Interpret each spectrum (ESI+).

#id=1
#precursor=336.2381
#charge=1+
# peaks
59.050: 16 C3H7O+ / 73.065: 30 C4H9O+ / 95.086: 30 C7H11+ / 97.065: 65 C6H9O+ / 101.060: 96 C5H9O2+
115.075: 72 C6H11O2+ / 123.081: 100 C8H11O+ / 137.096: 34 C9H13O+ (loss of C7H21NO5) / 141.091: 17 C8H13O2+ (loss of C8H21NO4) / 155.107: 31 C9H15O2+ (loss of C7H19NO4)
END
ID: Likely formula C16H30O6 ([M+NH4]+, ion C16H34NO6+). Retention time: 1.9 min.

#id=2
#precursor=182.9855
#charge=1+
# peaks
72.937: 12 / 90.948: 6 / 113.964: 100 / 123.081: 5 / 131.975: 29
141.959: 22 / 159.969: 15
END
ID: Reads as inorganic or metal-containing ion. Retention time: 1.9 min.

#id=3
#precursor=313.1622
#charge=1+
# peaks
80.023: 7 / 95.047: 7 C4H8NaO+ / 123.042: 30 C5H8NaO2+ (loss of C9H18O4) / 138.065: 10 / 165.052: 5 C7H10NaO3+ (loss of C7H16O3)
181.084: 100 C8H14NaO3+ (loss of C6H12O3) / 182.087: 8 / 183.063: 47 C7H12NaO4+ (loss of C7H14O2) / 195.100: 12 C9H16NaO3+ (loss of C5H10O3) / 313.162: 71 C14H26NaO6+ (precursor)
END
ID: Likely formula C14H26O6 ([M+Na]+, ion C14H26NaO6+). Retention time: 2.0 min.

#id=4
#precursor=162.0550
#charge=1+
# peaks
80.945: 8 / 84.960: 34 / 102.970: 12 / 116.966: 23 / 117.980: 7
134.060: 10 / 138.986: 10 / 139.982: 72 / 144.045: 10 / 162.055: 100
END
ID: Tentative composition C9H8NO2+. Much of the strong signal is not assigned to this ion. Retention time: 2.0 min.

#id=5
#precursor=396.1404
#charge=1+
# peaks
70.029: 50 C3H4NO+ / 88.039: 20 C3H6NO2+ / 120.081: 100 C8H10N+ / 166.086: 49 C9H12NO2+ / 185.056: 22 C7H9N2O4+
231.061: 25 C8H11N2O6+ (loss of C9H11NO2) / 235.108: 27 C12H15N2O3+ (loss of C5H7NO5) / 251.102: 27 C12H15N2O4+ (loss of C5H7NO4) / 281.113: 28 C13H17N2O5+ (loss of C4H5NO3) / 332.124: 19 C16H18N3O5+ (loss of CH2O2 + H2O)
END
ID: [M+H]+ of C17H21N3O8; a weak lead is Asp-Asp-Phe, NC(CC(=O)O)C(=O)NC(CC(=O)O)C(=O)NC(Cc1ccccc1)C(=O)O or something close to it. Retention time: 2.0 min.
Chance of each structure for C17H21N3O8 [M+H]+: NC(CC(=O)NC(CC(=O)O)C(=O)NC(Cc1ccccc1)C(=O)O)C(=O)O: 0.20; Asp-Asp-Phe, NC(CC(=O)O)C(=O)NC(CC(=O)O)C(=O)NC(Cc1ccccc1)C(=O)O: 0.16; not listed: 0.64

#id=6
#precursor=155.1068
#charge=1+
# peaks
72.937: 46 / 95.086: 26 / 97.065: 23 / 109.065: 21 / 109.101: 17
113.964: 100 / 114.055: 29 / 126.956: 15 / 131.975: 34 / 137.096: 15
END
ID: Likely formula C9H14O2 ([M+H]+, ion C9H15O2+). Much of the strong signal is not assigned to this ion. Retention time: 2.0 min.

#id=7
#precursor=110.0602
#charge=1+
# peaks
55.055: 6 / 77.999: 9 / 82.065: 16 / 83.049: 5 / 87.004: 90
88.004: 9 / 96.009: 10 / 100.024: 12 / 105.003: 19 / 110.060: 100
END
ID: The ion is C6H8NO+. A better scan would help confirm this. Much of the strong signal is not assigned to this ion. Retention time: 2.0 min.

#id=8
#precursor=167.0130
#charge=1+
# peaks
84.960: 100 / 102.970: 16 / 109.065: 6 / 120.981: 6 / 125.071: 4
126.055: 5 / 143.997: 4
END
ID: Reads as inorganic or metal-containing ion. Retention time: 2.0 min.

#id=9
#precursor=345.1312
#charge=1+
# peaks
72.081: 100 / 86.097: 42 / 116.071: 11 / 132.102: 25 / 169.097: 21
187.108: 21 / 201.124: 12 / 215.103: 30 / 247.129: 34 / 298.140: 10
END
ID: Fragments with one fitting formula: 132.102 C6H14NO2+, 116.071 C5H10NO2+, 86.097 C5H12N+, 72.081 C4H10N+. Often a marker: 86.097 (leucine or isoleucine immonium); isomers are possible. Retention time: 2.0 min.

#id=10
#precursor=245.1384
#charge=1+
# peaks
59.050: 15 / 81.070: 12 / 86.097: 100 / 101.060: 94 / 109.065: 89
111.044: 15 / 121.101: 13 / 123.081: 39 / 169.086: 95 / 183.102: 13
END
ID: Fragments with one fitting formula: 123.081 C8H11O+, 121.101 C9H13+, 109.065 C7H9O+, 101.060 C5H9O2+, 86.097 C5H12N+, 81.070 C6H9+, 59.050 C3H7O+. Often a marker: 86.097 (leucine or isoleucine immonium); isomers are possible. Retention time: 2.0 min.

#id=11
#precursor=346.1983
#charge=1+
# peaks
72.081: 100 C4H10N+ / 84.081: 10 C5H10N+ / 86.097: 30 C5H12N+ / 132.102: 23 C6H14NO2+ / 153.055: 11 C8H9O3+ (loss of C7H19N3O3)
169.098: 17 C8H13N2O2+ (loss of C7H15NO4) / 187.108: 19 C8H15N2O3+ (loss of C7H13NO3) / 201.124: 11 C9H17N2O3+ (loss of C6H11NO3) / 215.103: 28 C9H15N2O4+ (loss of C6H13NO2) / 247.128: 19 C10H19N2O5+ (loss of C5H9NO)
END
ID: [M+H]+ of C15H27N3O6; a weak lead is Val-Asp-Ile, CCC(C)C(NC(=O)C(CC(=O)O)NC(=O)C(N)C(C)C)C(=O)O or something close to it. Likely class: Polypeptides. Retention time: 2.0 min.
Chance of each structure for C15H27N3O6 [M+H]+: Val-Asp-Ile, CCC(C)C(NC(=O)C(CC(=O)O)NC(=O)C(N)C(C)C)C(=O)O: 0.14; Val-Asp-Leu, CC(C)CC(NC(=O)C(CC(=O)O)NC(=O)C(N)C(C)C)C(=O)O: 0.06; not listed: 0.80

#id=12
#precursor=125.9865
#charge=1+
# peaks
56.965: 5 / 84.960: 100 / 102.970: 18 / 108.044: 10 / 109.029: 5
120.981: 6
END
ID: Reads as calcium adduct ion (CaC3H4NO2+). Retention time: 2.1 min.

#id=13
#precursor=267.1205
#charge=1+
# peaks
123.042: 16 C5H8NaO2+ (loss of C7H12O3) / 134.097: 9 / 161.107: 5 / 178.086: 10 / 179.105: 26 C9H16NaO2+ (loss of C3H4O3)
191.068: 4 C9H12NaO3+ (loss of C3H8O2) / 205.097: 13 / 209.079: 29 C9H14NaO4+ (loss of C3H6O) / 210.082: 4 / 267.120: 100 C12H20NaO5+ (precursor)
END
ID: Tentative composition C12H20NaO5+. Retention time: 2.1 min.

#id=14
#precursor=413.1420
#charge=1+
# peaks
70.066: 19 C4H8N+ / 84.081: 16 C5H10N+ / 86.097: 23 C5H12N+ / 120.066: 27 C4H10NO3+ (piece *NC(C(=O)O)C(C)O) / 120.081: 9 C8H10N+
136.062: 100 C5H6N5+ protonated adenine / 162.041: 83 C6H4N5O+ / 236.092: 12 C12H14NO4+ (loss of C3H7N5O4) / 281.099: 73 C10H13N6O4+ (piece *n1cnc2c(NC(=O)NC(C(=O)O)C(C)O)ncnc21) / 282.104: 12
END
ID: Likely N6-Threonylcarbamoyladenosine, CC(O)C(NC(=O)Nc1ncnc2c1ncn2C1OC(CO)C(O)C1O)C(=O)O (C15H20N6O8, [M+H]+). Likely class: Purine nucleosides. Retention time: 2.1 min.
Chance of each structure for C15H20N6O8 [M+H]+: N6-Threonylcarbamoyladenosine, CC(O)C(NC(=O)Nc1ncnc2c1ncn2C1OC(CO)C(O)C1O)C(=O)O: 0.72; not listed: 0.28

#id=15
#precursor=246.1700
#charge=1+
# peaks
86.096: 85 / 95.086: 15 C7H11+ (loss of C5H13NO4) / 101.060: 22 C5H9O2+ (loss of C7H15NO2) / 109.065: 21 C7H9O+ (loss of C5H15NO3) / 111.044: 22 C6H7O2+ (loss of C6H17NO2)
123.081: 60 C8H11O+ (loss of C4H13NO3) / 165.091: 17 C10H13O2+ (loss of C2H11NO2) / 169.086: 19 C9H13O3+ (loss of C3H11NO) / 183.102: 100 C10H15O3+ (loss of C2H9NO) / 184.105: 17
END
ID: Tentative composition C12H24NO4+. Retention time: 2.1 min.

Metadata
Sample origin: Mus musculus
Acquired on: Q Exactive
Preparation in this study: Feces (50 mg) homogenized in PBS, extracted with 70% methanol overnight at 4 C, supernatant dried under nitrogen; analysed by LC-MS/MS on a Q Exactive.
Material: feces
Treatment: mono-colonized with Acinetobacter lwoffii
Title: Mono-Colonized GF Reporter Mice
